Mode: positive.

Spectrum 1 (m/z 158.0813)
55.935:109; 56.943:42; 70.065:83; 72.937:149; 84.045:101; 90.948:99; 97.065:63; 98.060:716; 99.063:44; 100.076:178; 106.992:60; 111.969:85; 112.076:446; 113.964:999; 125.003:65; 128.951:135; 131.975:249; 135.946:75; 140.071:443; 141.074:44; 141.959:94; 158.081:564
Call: Likely formula C7H11NO3 ([M+H]+, ion C7H12NO3+). It comes off at 36 s.
Annotated peaks: 158.081 = C7H12NO3+ precursor; 140.071 = C7H10NO2+; 112.076 = C6H10NO+; 100.076 = C5H10NO+; 98.060 = C5H8NO+; 97.065 = C6H9O+; 84.045 = C4H6NO+; 70.065 = C4H8N+
Ranked candidates for C7H11NO3 [M+H]+: N-acetylproline, CC(=O)N1CCCC1C(=O)O 0.14; something else 0.86

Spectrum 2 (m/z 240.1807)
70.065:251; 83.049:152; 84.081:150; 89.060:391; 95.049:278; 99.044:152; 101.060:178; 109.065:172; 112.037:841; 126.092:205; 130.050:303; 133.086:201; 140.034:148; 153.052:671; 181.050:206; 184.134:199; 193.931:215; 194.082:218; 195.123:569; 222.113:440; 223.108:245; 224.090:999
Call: Ion formula C10H26NO5+; adduct and structure open. This scan alone may not settle the call. It comes off at 36 s.

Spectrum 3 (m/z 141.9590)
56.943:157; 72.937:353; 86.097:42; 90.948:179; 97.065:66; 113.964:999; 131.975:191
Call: Reads as inorganic or metal-containing ion. It comes off at 37 s.

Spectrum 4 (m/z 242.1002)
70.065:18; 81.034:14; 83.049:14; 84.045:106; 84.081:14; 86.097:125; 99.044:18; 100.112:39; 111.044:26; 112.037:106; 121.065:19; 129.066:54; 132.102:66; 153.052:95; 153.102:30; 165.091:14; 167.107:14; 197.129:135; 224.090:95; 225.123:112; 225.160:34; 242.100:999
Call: Ion formula C9H17NNaO5+; adduct and structure open. It comes off at 37 s.
Annotated peaks: 242.100 = C9H17NNaO5+ precursor; 224.090 = C9H15NNaO4+; 153.052 = C6H10NaO3+; 132.102 = C6H14NO2+; 121.065 = C8H9O+; 112.037 = C3H7NNaO2+; 111.044 = C6H7O2+; 100.112 = C6H14N+; 99.044 = C5H7O2+; 86.097 = C5H12N+; 84.081 = C5H10N+; 84.045 = C4H6NO+; 83.049 = C5H7O+; 81.034 = C5H5O+; 70.065 = C4H8N+

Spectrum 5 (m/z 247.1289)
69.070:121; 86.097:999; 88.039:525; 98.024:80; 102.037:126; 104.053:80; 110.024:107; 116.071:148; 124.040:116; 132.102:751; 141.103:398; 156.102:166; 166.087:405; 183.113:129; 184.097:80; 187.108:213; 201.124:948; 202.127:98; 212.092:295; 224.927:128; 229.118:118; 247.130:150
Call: Likely formula C10H18N2O5 ([M+H]+, ion C10H19N2O5+). Likely class: Carboxylic acids and derivatives. It comes off at 38 s.
Annotated peaks: 247.130 = C10H19N2O5+ precursor; 229.118 = C10H17N2O4+; 212.092 = C10H14NO4+; 201.124 = C9H17N2O3+; 187.108 = C8H15N2O3+; 184.097 = C9H14NO3+; 183.113 = C9H15N2O2+; 166.087 = C9H12NO2+; 156.102 = C8H14NO2+; 141.103 = C7H13N2O+; 132.102 = C6H14NO2+; 124.040 = C6H6NO2+; 116.071 = C5H10NO2+; 110.024 = C5H4NO2+; 98.024 = C4H4NO2+; 88.039 = C3H6NO2+; 86.097 = C5H12N+; 69.070 = C5H9+
Ranked candidates for C10H18N2O5 [M+H]+: aspartylleucine, CC(C)CC(NC(=O)C(N)CC(=O)O)C(=O)O 0.30; Asp-Ile, CCC(C)C(NC(=O)C(N)CC(=O)O)C(=O)O 0.23; something else 0.47

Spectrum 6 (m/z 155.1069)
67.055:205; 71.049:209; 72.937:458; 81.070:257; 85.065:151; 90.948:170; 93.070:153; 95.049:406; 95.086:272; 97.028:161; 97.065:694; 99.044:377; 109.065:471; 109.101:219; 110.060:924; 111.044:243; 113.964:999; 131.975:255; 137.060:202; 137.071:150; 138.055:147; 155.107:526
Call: Likely formula C9H14O2 ([M+H]+, ion C9H15O2+). It comes off at 38 s.
Annotated peaks: 155.107 = C9H15O2+ precursor; 111.044 = C6H7O2+; 109.101 = C8H13+; 109.065 = C7H9O+; 99.044 = C5H7O2+; 97.065 = C6H9O+; 97.028 = C5H5O2+; 95.086 = C7H11+; 95.049 = C6H7O+; 93.070 = C7H9+; 85.065 = C5H9O+; 81.070 = C6H9+; 71.049 = C4H7O+; 67.055 = C5H7+
Ranked candidates for C9H14O2 [M+H]+: 4-methyloct-3-ene-2,7-dione, CC(=O)C=C(C)CCC(C)=O 0.06; 3-methyloct-3-ene-2,7-dione, CC(=O)CCC=C(C)C(C)=O 0.06; something else 0.88

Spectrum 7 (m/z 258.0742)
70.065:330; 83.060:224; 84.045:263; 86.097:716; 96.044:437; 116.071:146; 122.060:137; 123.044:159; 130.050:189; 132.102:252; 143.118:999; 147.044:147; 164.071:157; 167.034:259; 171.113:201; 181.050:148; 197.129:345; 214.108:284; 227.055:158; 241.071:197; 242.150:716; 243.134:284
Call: Best ion formula, uncertain: C12H13NNaO4+. Another ion of the same compound would help confirm this. It comes off at 38 s.

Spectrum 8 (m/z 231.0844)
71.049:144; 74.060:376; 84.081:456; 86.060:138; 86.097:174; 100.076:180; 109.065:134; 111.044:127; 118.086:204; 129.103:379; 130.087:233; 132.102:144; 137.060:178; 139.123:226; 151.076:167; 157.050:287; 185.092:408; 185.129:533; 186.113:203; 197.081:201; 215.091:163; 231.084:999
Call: By mass alone: 100.076 C5H10NO+, 86.060 C4H8NO+, 84.081 C5H10N+, 74.060 C3H8NO+, 71.049 C4H7O+. Often a marker: 84.081 (lysine or pipecolate immonium); isomers are possible. It comes off at 39 s.

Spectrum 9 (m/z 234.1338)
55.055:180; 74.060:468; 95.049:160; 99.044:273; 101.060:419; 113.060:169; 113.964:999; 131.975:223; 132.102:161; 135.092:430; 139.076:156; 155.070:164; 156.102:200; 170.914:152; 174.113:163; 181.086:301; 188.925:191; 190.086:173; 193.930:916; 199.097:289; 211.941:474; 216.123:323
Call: Ion formula C10H20NO5+; adduct and structure open. It comes off at 39 s.
Annotated peaks: 216.123 = C10H18NO4+; 199.097 = C10H15O4+; 181.086 = C10H13O3+; 174.113 = C8H16NO3+; 156.102 = C8H14NO2+; 155.070 = C8H11O3+; 139.076 = C8H11O2+; 113.060 = C6H9O2+; 101.060 = C5H9O2+; 99.044 = C5H7O2+; 95.049 = C6H7O+; 55.055 = C4H7+

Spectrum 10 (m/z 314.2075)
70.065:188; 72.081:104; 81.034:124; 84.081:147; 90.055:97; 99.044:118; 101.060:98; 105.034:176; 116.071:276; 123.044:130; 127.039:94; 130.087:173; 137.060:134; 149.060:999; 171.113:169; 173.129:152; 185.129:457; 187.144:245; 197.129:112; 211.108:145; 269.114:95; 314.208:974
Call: Best ion formula, uncertain: C15H28N3O4+. Another ion of the same compound would help confirm this. It comes off at 39 s.
Annotated peaks: 314.208 = C15H28N3O4+ precursor; 211.108 = C10H15N2O3+; 197.129 = C10H17N2O2+; 187.144 = C9H19N2O2+; 185.129 = C9H17N2O2+; 173.129 = C8H17N2O2+; 171.113 = C8H15N2O2+; 149.060 = C9H9O2+; 137.060 = C8H9O2+; 130.087 = C6H12NO2+; 127.039 = C6H7O3+; 123.044 = C7H7O2+; 116.071 = C5H10NO2+; 105.034 = C7H5O+; 101.060 = C5H9O2+; 99.044 = C5H7O2+; 90.055 = C3H8NO2+; 84.081 = C5H10N+; 81.034 = C5H5O+; 72.081 = C4H10N+; 70.065 = C4H8N+

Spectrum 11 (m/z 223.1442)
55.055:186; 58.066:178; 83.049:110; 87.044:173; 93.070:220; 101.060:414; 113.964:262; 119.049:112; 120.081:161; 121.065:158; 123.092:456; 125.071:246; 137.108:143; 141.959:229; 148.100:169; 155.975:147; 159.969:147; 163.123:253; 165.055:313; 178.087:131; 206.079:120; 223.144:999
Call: Best ion formula, uncertain: C12H19N2O2+. It comes off at 40 s.
Annotated peaks: 223.144 = C12H19N2O2+ precursor; 178.087 = C10H12NO2+; 163.123 = C10H15N2+; 148.100 = C9H12N2+•; 137.108 = C8H13N2+; 125.071 = C6H9N2O+; 123.092 = C7H11N2+; 121.065 = C8H9O+; 120.081 = C8H10N+; 119.049 = C8H7O+; 101.060 = C5H9O2+; 93.070 = C7H9+; 87.044 = C4H7O2+; 83.049 = C5H7O+; 58.066 = C3H8N+; 55.055 = C4H7+

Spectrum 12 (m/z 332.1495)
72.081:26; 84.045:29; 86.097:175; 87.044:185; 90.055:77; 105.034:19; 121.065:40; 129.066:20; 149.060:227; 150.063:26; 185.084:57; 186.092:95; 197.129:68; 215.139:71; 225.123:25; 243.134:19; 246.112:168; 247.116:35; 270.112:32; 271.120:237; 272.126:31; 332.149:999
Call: Best ion formula, uncertain: C18H22NO5+. It comes off at 40 s.
Annotated peaks: 332.149 = C18H22NO5+ precursor; 271.120 = C16H17NO3+•; 270.112 = C16H16NO3+; 246.112 = C14H16NO3+; 186.092 = C12H12NO+; 185.084 = C12H11NO+•; 149.060 = C9H9O2+; 121.065 = C8H9O+; 105.034 = C7H5O+; 90.055 = C3H8NO2+; 87.044 = C4H7O2+; 86.097 = C5H12N+; 84.045 = C4H6NO+; 72.081 = C4H10N+

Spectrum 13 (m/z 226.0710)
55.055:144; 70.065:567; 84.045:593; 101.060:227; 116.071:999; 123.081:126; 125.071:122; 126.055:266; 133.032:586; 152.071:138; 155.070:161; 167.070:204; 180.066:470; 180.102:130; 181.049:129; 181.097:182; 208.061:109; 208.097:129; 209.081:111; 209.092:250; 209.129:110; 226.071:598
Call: Best ion formula, uncertain: C10H12NO5+. It comes off at 43 s.
Annotated peaks: 226.071 = C10H12NO5+ precursor; 208.061 = C10H10NO4+; 181.049 = C9H9O4+; 180.066 = C9H10NO3+; 167.070 = C9H11O3+; 155.070 = C8H11O3+; 152.071 = C8H10NO2+; 126.055 = C6H8NO2+; 123.081 = C8H11O+; 101.060 = C5H9O2+; 84.045 = C4H6NO+; 70.065 = C4H8N+; 55.055 = C4H7+

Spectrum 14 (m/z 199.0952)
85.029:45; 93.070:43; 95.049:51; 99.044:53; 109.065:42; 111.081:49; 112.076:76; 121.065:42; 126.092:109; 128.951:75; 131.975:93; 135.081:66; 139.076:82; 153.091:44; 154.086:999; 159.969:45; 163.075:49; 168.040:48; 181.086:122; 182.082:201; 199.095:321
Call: By mass alone: 154.086 C8H12NO2+, 135.081 C9H11O+, 126.092 C7H12NO+, 99.044 C5H7O2+, 95.049 C6H7O+. It comes off at 43 s.

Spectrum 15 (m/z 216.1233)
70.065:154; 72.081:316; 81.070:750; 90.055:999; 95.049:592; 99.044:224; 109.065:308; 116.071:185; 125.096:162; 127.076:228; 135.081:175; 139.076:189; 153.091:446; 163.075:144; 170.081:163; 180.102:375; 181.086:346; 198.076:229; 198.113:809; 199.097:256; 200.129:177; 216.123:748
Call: Likely formula C10H17NO4 ([M+H]+, ion C10H18NO4+). This scan alone may not settle the call. It comes off at 44 s.
Annotated peaks: 216.123 = C10H18NO4+ precursor; 199.097 = C10H15O4+; 198.113 = C10H16NO3+; 181.086 = C10H13O3+; 180.102 = C10H14NO2+; 170.081 = C8H12NO3+; 163.075 = C10H11O2+; 153.091 = C9H13O2+; 139.076 = C8H11O2+; 135.081 = C9H11O+; 127.076 = C7H11O2+; 125.096 = C8H13O+; 116.071 = C5H10NO2+; 109.065 = C7H9O+; 99.044 = C5H7O2+; 95.049 = C6H7O+; 90.055 = C3H8NO2+; 81.070 = C6H9+; 72.081 = C4H10N+; 70.065 = C4H8N+

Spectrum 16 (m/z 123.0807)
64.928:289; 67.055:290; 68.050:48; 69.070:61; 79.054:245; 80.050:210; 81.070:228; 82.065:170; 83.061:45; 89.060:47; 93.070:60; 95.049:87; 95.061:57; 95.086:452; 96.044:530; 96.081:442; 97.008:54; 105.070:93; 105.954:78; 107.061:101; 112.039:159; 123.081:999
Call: Ion formula C8H11O+; adduct and structure open. May be an in-source fragment. It comes off at 45 s.

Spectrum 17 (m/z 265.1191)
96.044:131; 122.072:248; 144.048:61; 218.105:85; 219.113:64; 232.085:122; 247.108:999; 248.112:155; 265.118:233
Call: Likely formula C13H16N2O4 ([M+H]+, ion C13H17N2O4+). It comes off at 45 s.
Annotated peaks: 265.118 = C13H17N2O4+ precursor; 247.108 = C13H15N2O3+; 232.085 = C12H12N2O3+•; 219.113 = C12H15N2O2+; 96.044 = C5H6NO+
Ranked candidates for C13H16N2O4 [M+H]+: COc1cc2c(cc1O)NC(O)C1CCCN1C2=O 0.19; Cc1c(CO)c2c(n1C)C(=O)C=C(NCCO)C2=O 0.05; something else 0.76

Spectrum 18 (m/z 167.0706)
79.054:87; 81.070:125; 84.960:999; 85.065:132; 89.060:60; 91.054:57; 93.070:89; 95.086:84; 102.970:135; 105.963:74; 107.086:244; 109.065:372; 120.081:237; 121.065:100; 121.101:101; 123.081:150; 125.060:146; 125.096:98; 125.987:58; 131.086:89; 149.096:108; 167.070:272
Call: Precursor loses C2H2O to 125.060, CO2 to 123.081, C3H2O3 to 81.070. By mass alone: 125.060 C7H9O2+, 123.081 C8H11O+, 121.065 C8H9O+, 109.065 C7H9O+, 107.086 C8H11+, 95.086 C7H11+, 93.070 C7H9+, 91.054 C7H7+, 89.060 C4H9O2+, 85.065 C5H9O+, 81.070 C6H9+, 79.054 C6H7+. It comes off at 46 s.

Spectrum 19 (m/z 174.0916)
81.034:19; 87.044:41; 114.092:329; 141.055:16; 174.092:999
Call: Ion formula C11H12NO+; adduct and structure open. It comes off at 46 s.

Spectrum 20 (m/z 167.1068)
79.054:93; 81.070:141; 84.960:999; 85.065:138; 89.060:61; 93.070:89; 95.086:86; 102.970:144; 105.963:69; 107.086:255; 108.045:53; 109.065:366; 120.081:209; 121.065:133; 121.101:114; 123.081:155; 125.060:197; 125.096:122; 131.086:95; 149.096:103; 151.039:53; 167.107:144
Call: Precursor loses C2H2O to 125.096, C3H6 to 125.060, C2H6O to 121.065, C2H4O2 to 107.086. By mass alone: 149.096 C10H13O+, 125.096 C8H13O+, 125.060 C7H9O2+, 123.081 C8H11O+, 121.101 C9H13+, 121.065 C8H9O+, 120.081 C8H10N+, 109.065 C7H9O+, 108.045 C6H6NO+, 107.086 C8H11+, 95.086 C7H11+, 93.070 C7H9+, 89.060 C4H9O2+, 85.065 C5H9O+, 81.070 C6H9+, 79.054 C6H7+. Often a marker: 120.081 (phenylalanine immonium); isomers are possible. It comes off at 46 s.

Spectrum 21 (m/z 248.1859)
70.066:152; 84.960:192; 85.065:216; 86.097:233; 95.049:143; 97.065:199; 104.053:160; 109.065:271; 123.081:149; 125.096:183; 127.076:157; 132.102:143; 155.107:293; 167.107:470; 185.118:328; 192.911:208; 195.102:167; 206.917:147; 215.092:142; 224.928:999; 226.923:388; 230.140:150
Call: Best ion formula, uncertain: C12H26NO4+. It comes off at 48 s.
Annotated peaks: 185.118 = C10H17O3+; 167.107 = C10H15O2+; 155.107 = C9H15O2+; 127.076 = C7H11O2+; 125.096 = C8H13O+; 123.081 = C8H11O+; 109.065 = C7H9O+; 97.065 = C6H9O+; 95.049 = C6H7O+; 85.065 = C5H9O+

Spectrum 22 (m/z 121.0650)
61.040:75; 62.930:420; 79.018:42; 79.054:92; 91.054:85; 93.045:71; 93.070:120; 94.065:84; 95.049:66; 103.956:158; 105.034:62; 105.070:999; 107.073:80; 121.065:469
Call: Ion formula C8H9O+; adduct and structure open. It comes off at 48 s.

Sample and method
Organism: Homo sapiens
Acquired on: Q Exactive
Study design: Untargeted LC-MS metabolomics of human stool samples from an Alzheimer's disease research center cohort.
Material: stool
Dataset: U19 Stanford ADRC Samples
Tags: metabolomics, stool samples
